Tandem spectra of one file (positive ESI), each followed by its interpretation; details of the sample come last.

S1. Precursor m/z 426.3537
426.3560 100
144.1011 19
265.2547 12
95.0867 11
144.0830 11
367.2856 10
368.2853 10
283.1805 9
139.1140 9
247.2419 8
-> Ion formula C25H48NO4+; adduct and structure open. A better scan would help confirm this. Retention time: 363 s.

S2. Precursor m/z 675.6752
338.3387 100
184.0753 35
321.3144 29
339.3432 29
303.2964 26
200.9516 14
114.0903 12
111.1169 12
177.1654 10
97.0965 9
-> The ion at 338.3387 would be the monomer if this is a proton-bound dimer. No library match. Formula candidates: C44H87N2O2+ 0.23. Low-mass fragments fit 111.1169 C8H15+. Retention time: 498 s.

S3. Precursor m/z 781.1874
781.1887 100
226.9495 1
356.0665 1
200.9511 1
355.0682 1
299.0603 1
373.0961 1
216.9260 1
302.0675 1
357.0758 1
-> Reads as siloxane background ion. (p = 0.95). Retention time: 538 s.

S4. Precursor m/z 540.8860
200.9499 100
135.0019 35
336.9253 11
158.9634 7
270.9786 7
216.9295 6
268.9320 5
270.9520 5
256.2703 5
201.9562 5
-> Reads as inorganic or metal-containing ion. (p = 0.80). Retention time: 560 s.

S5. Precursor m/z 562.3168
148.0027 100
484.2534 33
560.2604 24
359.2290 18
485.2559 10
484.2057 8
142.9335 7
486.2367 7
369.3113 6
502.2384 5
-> Ion formula probably C29H49NNaO6S+. Another ion of the same compound would help confirm this. (p = 0.64). Retention time: 350 s.

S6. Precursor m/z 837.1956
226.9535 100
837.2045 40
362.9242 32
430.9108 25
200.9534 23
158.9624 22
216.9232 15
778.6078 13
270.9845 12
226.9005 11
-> Reads as siloxane background ion. A better scan would help confirm this. (p = 0.93). Retention time: 546 s.

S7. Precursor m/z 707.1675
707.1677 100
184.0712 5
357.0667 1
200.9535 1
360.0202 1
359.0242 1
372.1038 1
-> Reads as siloxane background ion. A better scan would help confirm this. (p = 0.93). Retention time: 515 s.

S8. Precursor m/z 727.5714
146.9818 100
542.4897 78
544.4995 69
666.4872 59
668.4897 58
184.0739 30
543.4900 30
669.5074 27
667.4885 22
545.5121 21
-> Likely formula C39H81N2O6P ([M+Na]+, ion C39H81N2NaO6P+). (p = 0.88). Retention time: 446 s.
Peaks:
  146.9818 = C2H5NaO4P+

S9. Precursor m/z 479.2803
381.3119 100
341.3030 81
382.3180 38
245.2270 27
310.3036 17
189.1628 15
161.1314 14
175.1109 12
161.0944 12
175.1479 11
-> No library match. Formula: undetermined. Retention time: 383 s.

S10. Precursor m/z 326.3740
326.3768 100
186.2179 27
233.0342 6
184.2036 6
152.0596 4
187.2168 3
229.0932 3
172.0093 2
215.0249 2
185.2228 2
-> Ion formula probably C22H48N+. A better scan would help confirm this. Retention time: 379 s.

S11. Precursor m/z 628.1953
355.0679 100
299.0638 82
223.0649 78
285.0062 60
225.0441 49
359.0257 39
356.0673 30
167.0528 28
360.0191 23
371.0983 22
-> Reads as siloxane background ion. (p = 0.95). Retention time: 490 s.

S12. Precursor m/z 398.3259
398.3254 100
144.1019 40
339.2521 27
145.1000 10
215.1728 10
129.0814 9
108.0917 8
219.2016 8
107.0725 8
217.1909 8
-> Ion formula probably C23H44NO4+. Retention time: 338 s.

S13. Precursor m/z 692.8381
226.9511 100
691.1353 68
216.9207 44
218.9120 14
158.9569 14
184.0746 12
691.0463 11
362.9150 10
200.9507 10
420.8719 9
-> Reads as inorganic or metal-containing ion. (p = 0.80). Retention time: 547 s.

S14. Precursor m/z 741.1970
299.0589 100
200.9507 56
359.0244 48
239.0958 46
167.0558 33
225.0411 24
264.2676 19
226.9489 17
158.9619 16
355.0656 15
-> Reads as siloxane background ion. A better scan would help confirm this. (p = 0.93). Retention time: 538 s.

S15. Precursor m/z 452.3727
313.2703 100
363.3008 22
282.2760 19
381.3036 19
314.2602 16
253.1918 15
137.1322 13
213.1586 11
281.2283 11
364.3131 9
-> Ion formula probably C27H50NO4+. (p = 0.52). Retention time: 351 s.
Peaks:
  363.3008 = C27H39+ (H11NO4 lost)
  313.2703 = C19H37O3+ (C8H13NO lost)
  282.2760 = C18H36NO+ (C9H14O3 lost)
  137.1322 = C10H17+

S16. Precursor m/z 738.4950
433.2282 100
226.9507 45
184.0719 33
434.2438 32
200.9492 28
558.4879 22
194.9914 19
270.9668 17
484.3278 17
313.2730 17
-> Ion formula probably C41H71NO8P+. The selected precursor is its M+2 isotope peak. Retention time: 508 s.

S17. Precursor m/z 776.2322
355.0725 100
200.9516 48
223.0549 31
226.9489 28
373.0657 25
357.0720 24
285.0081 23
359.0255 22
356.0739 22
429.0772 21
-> Reads as siloxane background ion. A better scan would help confirm this. (p = 0.93). Retention time: 539 s.

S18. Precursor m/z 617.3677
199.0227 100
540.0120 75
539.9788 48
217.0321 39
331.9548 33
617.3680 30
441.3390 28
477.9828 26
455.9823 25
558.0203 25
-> Ion formula C33H54NaO9+; adduct and structure open. A better scan would help confirm this. Much of the strong signal is not assigned to this ion. Retention time: 371 s.

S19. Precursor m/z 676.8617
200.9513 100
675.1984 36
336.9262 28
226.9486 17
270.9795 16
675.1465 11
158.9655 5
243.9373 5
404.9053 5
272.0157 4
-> Reads as inorganic or metal-containing ion. (p = 0.80). Retention time: 547 s.

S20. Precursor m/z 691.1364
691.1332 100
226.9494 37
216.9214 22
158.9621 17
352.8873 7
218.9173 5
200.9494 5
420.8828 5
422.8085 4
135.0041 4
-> Reads as inorganic or metal-containing ion. A better scan would help confirm this. (p = 0.78). Retention time: 550 s.

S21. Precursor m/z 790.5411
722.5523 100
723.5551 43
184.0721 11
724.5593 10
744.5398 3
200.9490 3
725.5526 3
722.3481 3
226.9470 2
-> Ion formula probably C45H77NO8P+. A better scan would help confirm this. Retention time: 519 s.

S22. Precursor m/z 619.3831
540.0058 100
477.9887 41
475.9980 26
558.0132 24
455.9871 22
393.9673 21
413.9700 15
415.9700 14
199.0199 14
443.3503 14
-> Ion formula C35H55O9+; adduct and structure open. A better scan would help confirm this. Much of the strong signal is not assigned to this ion. Retention time: 340 s.

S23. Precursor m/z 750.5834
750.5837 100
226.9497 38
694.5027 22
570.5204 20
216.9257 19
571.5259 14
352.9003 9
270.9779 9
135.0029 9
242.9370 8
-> Ion formula probably C44H80NO8+. A better scan would help confirm this. Retention time: 546 s.

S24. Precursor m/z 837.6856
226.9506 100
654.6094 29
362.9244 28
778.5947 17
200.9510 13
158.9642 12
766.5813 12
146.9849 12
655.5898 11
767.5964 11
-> Ion formula probably C47H95N2NaO6P+. A better scan would help confirm this. Retention time: 536 s.

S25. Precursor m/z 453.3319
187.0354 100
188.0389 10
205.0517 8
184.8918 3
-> Ion formula probably C28H46NaO3+. (p = 0.58). Retention time: 525 s.
Peaks:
  187.0354 = C9H8NaO3+
Ranked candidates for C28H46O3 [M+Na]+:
  Cc1c(O)cc2c(c1C=O)OC(C)(CCCC(C)CCCC(C)CCCC(C)C)CC2: 0.11
  Cc1cc(O)c(C=O)c2c1OC(C)(CCCC(C)CCCC(C)CCCC(C)C)CC2: 0.10
  CC(=O)c1c(O)ccc2c1OC(C)(CCCC(C)CCCC(C)CCCC(C)C)CC2: 0.06
  CC(=O)c1cc2c(cc1O)OC(C)(CCCC(C)CCCC(C)CCCC(C)C)CC2: 0.04
  other: 0.69

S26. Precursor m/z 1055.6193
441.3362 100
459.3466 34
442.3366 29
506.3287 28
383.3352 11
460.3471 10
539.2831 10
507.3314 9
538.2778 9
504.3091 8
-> Likely formula C27H48O7S ([2M+Na]+, ion C54H96NaO14S2+). Another ion of the same compound would help confirm this. (p = 0.89). Retention time: 331 s.
Peaks:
  383.3352 = C24H47OS+

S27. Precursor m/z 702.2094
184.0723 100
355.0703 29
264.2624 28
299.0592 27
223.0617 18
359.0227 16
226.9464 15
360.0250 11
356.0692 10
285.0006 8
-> Reads as siloxane background ion. (p = 0.95). Retention time: 515 s.

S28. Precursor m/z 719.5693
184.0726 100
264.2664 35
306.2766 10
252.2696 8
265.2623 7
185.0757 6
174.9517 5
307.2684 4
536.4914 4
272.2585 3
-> A weak lead: PE O-34:2, C39H76NO7P, [M+NH4]+. Another ion of the same compound would help confirm this. (p = 0.52). Retention time: 507 s.
Peaks:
  306.2766 = C20H36NO+
  265.2623 = C17H33N2+
  264.2664 = C18H34N+
  252.2696 = C17H34N+
  184.0726 = C5H15NO4P+

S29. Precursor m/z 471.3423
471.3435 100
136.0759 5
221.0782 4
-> Ion formula probably C30H47O4+. A better scan would help confirm this. Retention time: 392 s.

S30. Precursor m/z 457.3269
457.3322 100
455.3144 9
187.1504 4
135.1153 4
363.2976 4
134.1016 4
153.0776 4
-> Ion formula probably C29H45O4+. A better scan would help confirm this. Retention time: 343 s.

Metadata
Source given for the study: animalia
Acquired on: maXis
Preparation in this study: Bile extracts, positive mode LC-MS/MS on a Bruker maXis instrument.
Material: bile
Method: positive mode LC-MS/MS, maXis
Data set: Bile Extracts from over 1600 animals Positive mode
